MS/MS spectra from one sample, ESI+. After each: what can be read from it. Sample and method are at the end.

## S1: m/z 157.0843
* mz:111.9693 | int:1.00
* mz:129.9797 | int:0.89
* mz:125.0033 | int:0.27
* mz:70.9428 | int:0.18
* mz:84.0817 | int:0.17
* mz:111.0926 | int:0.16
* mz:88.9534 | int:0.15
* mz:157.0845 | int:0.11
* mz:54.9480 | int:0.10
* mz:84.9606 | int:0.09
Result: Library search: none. Formula: undetermined. Low-mass fragments fit 111.0926 C6H11N2+, 84.0817 C5H10N+. Often a marker: 84.0817 (lysine or pipecolate immonium); isomers are possible. Retention 151 s.

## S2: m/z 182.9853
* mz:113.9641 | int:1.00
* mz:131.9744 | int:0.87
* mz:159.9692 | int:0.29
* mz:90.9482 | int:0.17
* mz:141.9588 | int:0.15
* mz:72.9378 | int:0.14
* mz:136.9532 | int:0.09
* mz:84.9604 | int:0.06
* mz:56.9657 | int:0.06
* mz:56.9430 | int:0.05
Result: Reads as inorganic or metal-containing ion. Retention 156 s.

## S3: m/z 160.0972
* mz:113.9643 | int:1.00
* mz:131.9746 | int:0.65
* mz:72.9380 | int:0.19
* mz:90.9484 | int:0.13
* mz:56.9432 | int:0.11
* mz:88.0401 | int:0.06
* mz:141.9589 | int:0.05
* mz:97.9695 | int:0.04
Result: Best ion formula, uncertain: C7H14NO3+. The call may need more than this one scan. Some main peaks are unassigned, so the spectrum may be mixed. Retention 158 s.

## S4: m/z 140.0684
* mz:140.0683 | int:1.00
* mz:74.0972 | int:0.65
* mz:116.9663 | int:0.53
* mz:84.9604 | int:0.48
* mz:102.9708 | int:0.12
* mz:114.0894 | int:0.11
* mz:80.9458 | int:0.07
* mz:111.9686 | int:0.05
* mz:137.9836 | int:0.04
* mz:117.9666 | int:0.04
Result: Ion formula C5H11NNaO2+; adduct and structure open. This ion alone may not settle the call. Some main peaks are unassigned, so the spectrum may be mixed. Retention 155 s.

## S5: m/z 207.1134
* mz:118.0659 | int:1.00 | annotation:C8H8N+
* mz:144.0814 | int:0.21 | annotation:C10H10N+
* mz:84.9607 | int:0.20
* mz:56.9657 | int:0.19
* mz:207.1138 | int:0.15 | annotation:C11H15N2O2+ (precursor)
* mz:184.9698 | int:0.07
* mz:178.9701 | int:0.06
* mz:179.0238 | int:0.06
* mz:119.0684 | int:0.04
Result: Best ion formula, uncertain: C11H15N2O2+. Retention 154 s.

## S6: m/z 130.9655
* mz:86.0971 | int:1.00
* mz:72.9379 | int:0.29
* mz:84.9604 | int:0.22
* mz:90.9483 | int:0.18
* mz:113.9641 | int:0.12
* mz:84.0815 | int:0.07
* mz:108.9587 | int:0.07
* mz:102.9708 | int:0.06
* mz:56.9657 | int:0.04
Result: Reads as inorganic or metal-containing ion. A better scan would help confirm this. Retention 156 s.

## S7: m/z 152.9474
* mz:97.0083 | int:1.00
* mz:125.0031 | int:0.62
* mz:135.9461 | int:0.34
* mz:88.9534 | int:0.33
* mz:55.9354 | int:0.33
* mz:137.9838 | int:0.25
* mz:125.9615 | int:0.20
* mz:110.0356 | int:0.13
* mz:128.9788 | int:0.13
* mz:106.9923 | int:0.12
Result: Reads as inorganic or metal-containing ion. Retention 153 s.

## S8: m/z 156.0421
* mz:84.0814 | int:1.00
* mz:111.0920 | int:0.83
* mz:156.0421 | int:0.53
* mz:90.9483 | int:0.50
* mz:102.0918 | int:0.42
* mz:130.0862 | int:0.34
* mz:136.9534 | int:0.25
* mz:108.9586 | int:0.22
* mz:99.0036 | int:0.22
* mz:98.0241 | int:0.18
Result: Ion formula C5H11KNO2+; adduct and structure open. This ion alone may not settle the call. Some main peaks are unassigned, so the spectrum may be mixed. Retention 152 s.

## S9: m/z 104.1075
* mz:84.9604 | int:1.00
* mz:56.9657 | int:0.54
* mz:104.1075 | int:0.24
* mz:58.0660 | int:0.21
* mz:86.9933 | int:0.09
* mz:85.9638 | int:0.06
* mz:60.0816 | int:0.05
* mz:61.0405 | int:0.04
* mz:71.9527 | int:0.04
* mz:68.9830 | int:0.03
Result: Best ion formula, uncertain: C5H14NO+. Some main peaks are unassigned, so the spectrum may be mixed. Retention 151 s.

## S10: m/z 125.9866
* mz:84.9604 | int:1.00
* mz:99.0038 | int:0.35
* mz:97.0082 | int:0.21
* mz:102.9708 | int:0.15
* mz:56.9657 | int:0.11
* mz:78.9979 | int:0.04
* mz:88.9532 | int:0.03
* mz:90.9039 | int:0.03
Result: Reads as inorganic or metal-containing ion. Retention 155 s.

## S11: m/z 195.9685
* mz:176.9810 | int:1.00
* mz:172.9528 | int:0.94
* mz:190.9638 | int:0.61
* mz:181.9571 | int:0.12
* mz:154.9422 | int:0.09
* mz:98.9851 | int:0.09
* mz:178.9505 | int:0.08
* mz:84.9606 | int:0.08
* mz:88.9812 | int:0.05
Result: Reads as inorganic or metal-containing ion. Retention 158 s.

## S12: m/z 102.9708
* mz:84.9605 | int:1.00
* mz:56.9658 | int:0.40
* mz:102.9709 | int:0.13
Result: Reads as inorganic or metal-containing ion. A better scan would help confirm this. Retention 157 s.

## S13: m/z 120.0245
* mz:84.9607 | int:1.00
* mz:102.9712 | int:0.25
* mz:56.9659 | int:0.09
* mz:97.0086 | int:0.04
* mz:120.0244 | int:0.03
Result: Reads as inorganic or metal-containing ion. Retention 151 s.

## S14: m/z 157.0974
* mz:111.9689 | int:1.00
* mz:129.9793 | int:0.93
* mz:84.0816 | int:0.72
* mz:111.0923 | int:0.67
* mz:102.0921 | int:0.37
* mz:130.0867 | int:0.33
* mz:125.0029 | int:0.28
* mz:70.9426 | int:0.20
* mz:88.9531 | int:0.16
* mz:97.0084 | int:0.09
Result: Ion C7H13N2O2+, likely [M+H]+ of C7H12N2O2; structure open. Some main peaks are unassigned, so the spectrum may be mixed. Retention 153 s.

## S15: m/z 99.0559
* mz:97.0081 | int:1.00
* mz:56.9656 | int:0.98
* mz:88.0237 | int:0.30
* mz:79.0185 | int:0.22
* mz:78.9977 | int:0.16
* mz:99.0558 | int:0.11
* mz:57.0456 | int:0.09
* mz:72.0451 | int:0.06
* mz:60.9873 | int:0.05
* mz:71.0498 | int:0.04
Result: Best ion formula, uncertain: C4H7N2O+. The call may need more than this one scan. Some main peaks are unassigned, so the spectrum may be mixed. Retention 156 s.

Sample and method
Organism or sample type: Equus caballus
Study design: Plasma from Arabian horses with equine metabolic syndrome (obesity, hyperinsulinemia) and matched controls was profiled by untargeted LC-MS to find metabolic markers. Groups are control, EMS and EMS treated.
Method: dd-MS2 acquisition
Material: blood plasma
Health: equine metabolic syndrome
Project: Metabolomics Workbench ST000244 - GNPS - Metabolomic Diagnosis in Horse
